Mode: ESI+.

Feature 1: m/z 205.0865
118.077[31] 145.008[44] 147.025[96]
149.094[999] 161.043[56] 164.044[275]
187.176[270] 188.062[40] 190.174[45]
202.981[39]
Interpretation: Best ion formula, uncertain: C12H13O3+. This scan alone may not settle the call. Much of the strong signal is not assigned to this ion. RT 31.0 min.

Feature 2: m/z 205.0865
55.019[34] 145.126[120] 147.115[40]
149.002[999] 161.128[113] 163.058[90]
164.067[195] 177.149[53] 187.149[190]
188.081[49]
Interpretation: Best ion formula, uncertain: C12H13O3+. This scan alone may not settle the call. Much of the strong signal is not assigned to this ion. RT 30.0 min.

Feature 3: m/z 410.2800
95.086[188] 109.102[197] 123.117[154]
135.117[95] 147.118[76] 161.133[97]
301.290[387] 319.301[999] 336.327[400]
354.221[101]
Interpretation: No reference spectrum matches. Formula: undetermined. By mass alone: 161.133 C12H17+, 147.118 C11H15+, 135.117 C10H15+, 123.117 C9H15+, 109.102 C8H13+, 95.086 C7H11+. RT 12.8 min.

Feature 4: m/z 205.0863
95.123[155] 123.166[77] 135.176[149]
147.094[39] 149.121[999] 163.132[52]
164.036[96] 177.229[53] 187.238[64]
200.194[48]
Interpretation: The ion is C12H13O3+. This scan alone may not settle the call. Much of the strong signal is not assigned to this ion. RT 29.1 min.

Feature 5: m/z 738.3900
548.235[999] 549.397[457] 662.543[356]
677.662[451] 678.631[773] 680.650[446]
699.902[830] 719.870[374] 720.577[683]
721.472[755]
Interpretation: Best ion formula, uncertain: C42H57KN3O6+. This ion alone may not settle the call. RT 10.7 min.

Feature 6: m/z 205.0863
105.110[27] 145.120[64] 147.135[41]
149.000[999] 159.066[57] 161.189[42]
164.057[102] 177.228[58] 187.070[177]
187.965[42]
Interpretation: The ion is C12H13O3+. This scan alone may not settle the call. Much of the strong signal is not assigned to this ion. RT 25.2 min.

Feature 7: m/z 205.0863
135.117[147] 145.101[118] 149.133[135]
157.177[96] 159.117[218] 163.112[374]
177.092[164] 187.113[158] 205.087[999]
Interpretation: Best ion formula, uncertain: C12H13O3+. This scan alone may not settle the call. RT 22.2 min.

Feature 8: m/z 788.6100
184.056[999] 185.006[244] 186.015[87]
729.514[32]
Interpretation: Best ion formula, uncertain: C44H87NO8P+. This ion alone may not settle the call. RT 20.7 min.

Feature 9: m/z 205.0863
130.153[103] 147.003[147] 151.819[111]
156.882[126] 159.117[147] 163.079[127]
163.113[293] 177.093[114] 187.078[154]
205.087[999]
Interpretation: The ion is C12H13O3+. This scan alone may not settle the call. RT 24.6 min.

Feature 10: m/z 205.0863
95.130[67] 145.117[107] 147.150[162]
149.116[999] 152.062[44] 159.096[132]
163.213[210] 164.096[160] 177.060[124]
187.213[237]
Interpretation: The ion is C12H13O3+. This scan alone may not settle the call. Much of the strong signal is not assigned to this ion. RT 21.4 min.

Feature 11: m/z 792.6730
264.264[405] 600.621[33] 612.608[999][C42H78NO+]
613.216[20] 614.590[113][C41H76NO2+] 630.624[344][C42H80NO2+]
Interpretation: Probably HexCer 42:2;O2, C48H91NO8, as [M+H-H2O]+. This scan alone may not settle the call. RT 23.3 min.

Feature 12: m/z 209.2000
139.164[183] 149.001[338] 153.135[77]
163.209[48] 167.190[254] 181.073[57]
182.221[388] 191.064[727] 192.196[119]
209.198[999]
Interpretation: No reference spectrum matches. Formula: undetermined. Mass differences fit C2H2O to 167.190. RT 17.6 min.

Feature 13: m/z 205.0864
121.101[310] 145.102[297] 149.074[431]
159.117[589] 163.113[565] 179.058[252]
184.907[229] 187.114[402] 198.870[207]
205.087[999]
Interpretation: The ion is C12H13O3+. This scan alone may not settle the call. RT 24.0 min.

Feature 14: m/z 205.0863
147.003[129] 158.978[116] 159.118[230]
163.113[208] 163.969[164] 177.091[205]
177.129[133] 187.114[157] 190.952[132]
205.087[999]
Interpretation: The ion is C12H13O3+. This scan alone may not settle the call. RT 22.8 min.

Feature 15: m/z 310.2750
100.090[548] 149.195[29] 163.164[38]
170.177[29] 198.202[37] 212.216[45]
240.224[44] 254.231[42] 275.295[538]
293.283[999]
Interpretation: The ion is C19H36NO2+. This scan alone may not settle the call. Much of the strong signal is not assigned to this ion. RT 11.4 min.

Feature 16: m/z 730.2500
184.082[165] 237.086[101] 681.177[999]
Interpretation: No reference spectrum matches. Formula: undetermined. RT 18.6 min.

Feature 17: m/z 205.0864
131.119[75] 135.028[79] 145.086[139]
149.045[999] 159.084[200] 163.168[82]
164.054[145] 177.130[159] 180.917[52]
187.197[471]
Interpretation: Best ion formula, uncertain: C12H13O3+. This scan alone may not settle the call. Much of the strong signal is not assigned to this ion. RT 17.1 min.

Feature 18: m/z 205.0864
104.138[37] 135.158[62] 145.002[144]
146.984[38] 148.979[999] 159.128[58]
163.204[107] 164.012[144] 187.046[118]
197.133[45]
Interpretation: Best ion formula, uncertain: C12H13O3+. This scan alone may not settle the call. Much of the strong signal is not assigned to this ion. RT 26.3 min.

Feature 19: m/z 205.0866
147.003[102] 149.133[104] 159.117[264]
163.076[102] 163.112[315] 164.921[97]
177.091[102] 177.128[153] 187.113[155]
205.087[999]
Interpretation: Best ion formula, uncertain: C12H13O3+. This scan alone may not settle the call. RT 16.1 min.

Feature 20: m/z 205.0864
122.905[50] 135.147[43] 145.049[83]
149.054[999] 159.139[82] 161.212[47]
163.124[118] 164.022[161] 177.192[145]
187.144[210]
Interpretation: The ion is C12H13O3+. This scan alone may not settle the call. Much of the strong signal is not assigned to this ion. RT 33.8 min.

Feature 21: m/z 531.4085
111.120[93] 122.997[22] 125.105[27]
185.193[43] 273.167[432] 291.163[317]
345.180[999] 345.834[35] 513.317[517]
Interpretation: Best ion formula, uncertain: C30H59O5S+. This scan alone may not settle the call. Much of the strong signal is not assigned to this ion. RT 16.4 min.

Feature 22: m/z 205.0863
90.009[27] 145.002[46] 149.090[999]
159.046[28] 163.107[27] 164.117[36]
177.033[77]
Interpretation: Best ion formula, uncertain: C12H13O3+. This scan alone may not settle the call. Much of the strong signal is not assigned to this ion. RT 27.9 min.

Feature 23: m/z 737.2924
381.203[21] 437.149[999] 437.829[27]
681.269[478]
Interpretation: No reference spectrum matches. Ranked ion formulas (unconfirmed): C39H49N2O8S2+ 0.19. RT 11.1 min.

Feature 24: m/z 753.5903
146.982[133][C2H5NaO4P+] 530.532[31] 548.542[25]
570.524[999] 694.517[335][C38H74NNaO6P+ loss of C3H9N]
Interpretation: Probably SM 36:1;O2, C41H83N2O6P, as [M+Na]+. RT 20.2 min.

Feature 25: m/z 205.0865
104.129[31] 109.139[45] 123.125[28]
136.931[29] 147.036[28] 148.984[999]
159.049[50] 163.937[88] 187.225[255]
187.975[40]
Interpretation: Best ion formula, uncertain: C12H13O3+. This scan alone may not settle the call. Much of the strong signal is not assigned to this ion. RT 32.3 min.

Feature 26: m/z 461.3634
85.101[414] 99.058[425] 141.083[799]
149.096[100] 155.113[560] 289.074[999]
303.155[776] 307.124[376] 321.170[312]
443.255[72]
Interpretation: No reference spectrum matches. Formula: undetermined. By mass alone: 85.101 C6H13+. RT 27.9 min.

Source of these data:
Organism or sample type: Homo sapiens
MS platform: LTQ Velos ETD
Study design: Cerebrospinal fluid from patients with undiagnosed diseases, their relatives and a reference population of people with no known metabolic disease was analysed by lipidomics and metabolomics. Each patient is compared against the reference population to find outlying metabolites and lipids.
Method: LC-MS/MS lipidomics, positive mode
Clinical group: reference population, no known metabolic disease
Material: cerebrospinal fluid
Study: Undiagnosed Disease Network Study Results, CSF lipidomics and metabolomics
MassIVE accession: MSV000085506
